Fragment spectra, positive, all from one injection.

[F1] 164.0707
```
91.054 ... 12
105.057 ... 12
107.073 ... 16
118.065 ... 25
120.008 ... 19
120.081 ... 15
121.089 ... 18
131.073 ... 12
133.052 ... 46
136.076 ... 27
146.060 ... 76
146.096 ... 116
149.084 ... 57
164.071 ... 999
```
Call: Losses from the precursor: H2O to 146.060, CO to 136.076, CO2 to 120.081, CH2O2 to 118.065. C9H10NO2+; most likely C9H9NO2 as [M+H]+. No structure assigned. Elutes at 28 s.

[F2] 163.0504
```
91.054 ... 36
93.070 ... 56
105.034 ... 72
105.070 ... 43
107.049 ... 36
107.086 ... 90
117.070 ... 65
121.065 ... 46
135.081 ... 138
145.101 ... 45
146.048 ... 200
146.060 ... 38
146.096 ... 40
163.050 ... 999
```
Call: C8H7N2O2+; most likely C8H6N2O2 as [M+H]+. No structure assigned. Elutes at 60 s.

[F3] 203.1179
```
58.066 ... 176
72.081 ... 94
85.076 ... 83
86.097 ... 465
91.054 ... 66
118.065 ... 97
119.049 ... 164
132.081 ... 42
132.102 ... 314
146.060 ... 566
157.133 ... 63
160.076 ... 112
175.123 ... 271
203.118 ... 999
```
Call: Losses from the precursor: CO to 175.123. Tentative composition C12H15N2O+. Elutes at 34 s.

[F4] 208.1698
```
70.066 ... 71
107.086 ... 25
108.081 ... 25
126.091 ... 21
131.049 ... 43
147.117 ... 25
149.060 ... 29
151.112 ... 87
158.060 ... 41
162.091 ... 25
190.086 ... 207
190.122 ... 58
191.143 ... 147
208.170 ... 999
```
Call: Losses from the precursor: NH3 to 191.143. Composition C13H22NO+; not identified further. Elutes at 40 s.

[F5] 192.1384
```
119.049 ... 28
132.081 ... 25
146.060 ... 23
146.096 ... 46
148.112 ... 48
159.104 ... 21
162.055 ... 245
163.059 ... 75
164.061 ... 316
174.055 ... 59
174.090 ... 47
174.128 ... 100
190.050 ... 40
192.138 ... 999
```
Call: Losses from the precursor: H2O to 174.128, C2H6O to 146.096. Composition C12H18NO+; not identified further. A better scan would help confirm this. Elutes at 68 s.

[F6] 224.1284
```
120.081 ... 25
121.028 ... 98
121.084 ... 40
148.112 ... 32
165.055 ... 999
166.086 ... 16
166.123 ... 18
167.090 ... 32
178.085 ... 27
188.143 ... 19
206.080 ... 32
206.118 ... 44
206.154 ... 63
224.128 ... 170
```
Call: Losses from the precursor: C3H9N to 165.055. C12H18NO3+; most likely C12H18NO3 as [M]+. No structure assigned. Class: Benzene and substituted derivatives. Elutes at 57 s.

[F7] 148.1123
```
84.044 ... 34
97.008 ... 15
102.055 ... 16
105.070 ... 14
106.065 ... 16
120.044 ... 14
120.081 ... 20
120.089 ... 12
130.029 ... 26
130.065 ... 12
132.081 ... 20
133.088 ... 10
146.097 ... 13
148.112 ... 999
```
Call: Losses from the precursor: C2H4 to 120.081, C3H6 to 106.065. Tentative composition C10H14N+. Elutes at 56 s.

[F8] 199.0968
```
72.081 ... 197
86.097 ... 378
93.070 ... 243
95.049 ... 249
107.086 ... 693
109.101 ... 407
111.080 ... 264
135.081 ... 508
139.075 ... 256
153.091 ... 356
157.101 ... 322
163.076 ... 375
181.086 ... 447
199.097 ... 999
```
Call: Losses from the precursor: H2O to 181.086, 2 H2O to 163.076, CH2O2 to 153.091, C2H4O2 to 139.075. By mass alone: 153.091 C9H13O2+, 109.101 C8H13+, 107.086 C8H11+. Elutes at 74 s.

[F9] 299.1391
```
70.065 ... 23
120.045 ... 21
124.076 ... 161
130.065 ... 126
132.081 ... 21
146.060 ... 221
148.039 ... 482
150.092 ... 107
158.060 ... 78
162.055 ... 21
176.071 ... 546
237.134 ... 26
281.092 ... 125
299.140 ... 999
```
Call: By mass alone: 150.092 C9H12NO+, 130.065 C9H8N+, 124.076 C7H10NO+. Candidate ion formulas, none certain: C17H19N2O3+ 0.74. The first would be C17H18N2O3 as [M+H]+. Elutes at 37 s.

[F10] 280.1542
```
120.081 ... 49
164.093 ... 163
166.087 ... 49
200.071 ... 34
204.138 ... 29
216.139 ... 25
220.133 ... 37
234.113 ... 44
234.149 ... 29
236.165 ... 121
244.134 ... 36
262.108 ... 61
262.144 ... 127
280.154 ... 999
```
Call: Losses from the precursor: H2O to 262.144, CO2 to 236.165, C2H6O to 234.113, C2H4O2 to 220.133. Tentative composition C15H22NO4+. Elutes at 63 s.

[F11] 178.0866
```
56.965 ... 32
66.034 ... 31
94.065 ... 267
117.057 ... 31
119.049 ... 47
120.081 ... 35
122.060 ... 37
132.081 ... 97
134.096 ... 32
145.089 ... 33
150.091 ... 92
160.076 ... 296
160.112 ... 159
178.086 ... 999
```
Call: Losses from the precursor: H2O to 160.076, CO to 150.091, CO2 to 134.096, CH2O2 to 132.081. C10H12NO2+; most likely C10H11NO2 as [M+H]+. No structure assigned. Elutes at 42 s.

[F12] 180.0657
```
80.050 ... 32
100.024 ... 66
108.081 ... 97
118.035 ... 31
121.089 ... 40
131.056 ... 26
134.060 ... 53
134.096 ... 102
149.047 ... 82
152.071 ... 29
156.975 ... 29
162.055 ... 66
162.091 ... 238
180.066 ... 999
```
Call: Losses from the precursor: H2O to 162.055, CO to 152.071, CH2O2 to 134.060. C9H10NO3+; most likely C9H9NO3 as [M+H]+. No structure assigned. Elutes at 26 s.

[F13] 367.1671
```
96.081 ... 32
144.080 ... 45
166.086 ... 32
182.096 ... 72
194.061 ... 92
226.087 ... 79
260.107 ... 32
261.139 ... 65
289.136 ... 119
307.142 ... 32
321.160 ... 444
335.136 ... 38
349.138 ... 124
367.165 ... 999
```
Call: By mass alone: 144.080 C10H10N+, 96.081 C6H10N+. Elutes at 41 s.

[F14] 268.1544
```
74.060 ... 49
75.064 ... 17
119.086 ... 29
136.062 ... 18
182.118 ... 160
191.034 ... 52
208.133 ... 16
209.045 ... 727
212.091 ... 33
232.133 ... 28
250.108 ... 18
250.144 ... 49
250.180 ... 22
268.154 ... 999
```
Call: Tentative composition C14H22NO4+. This ion alone may not settle the call. Elutes at 59 s.

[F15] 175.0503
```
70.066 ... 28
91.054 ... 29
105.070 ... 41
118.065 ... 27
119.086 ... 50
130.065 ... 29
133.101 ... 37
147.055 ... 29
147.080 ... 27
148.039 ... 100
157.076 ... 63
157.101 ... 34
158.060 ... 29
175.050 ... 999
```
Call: Losses from the precursor: HCN to 148.039, CO to 147.055. C9H7N2O2+; most likely C9H6N2O2 as [M+H]+. No structure assigned. Elutes at 61 s.

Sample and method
Source given for the study: environmental samples
MS platform: Q Exactive
Study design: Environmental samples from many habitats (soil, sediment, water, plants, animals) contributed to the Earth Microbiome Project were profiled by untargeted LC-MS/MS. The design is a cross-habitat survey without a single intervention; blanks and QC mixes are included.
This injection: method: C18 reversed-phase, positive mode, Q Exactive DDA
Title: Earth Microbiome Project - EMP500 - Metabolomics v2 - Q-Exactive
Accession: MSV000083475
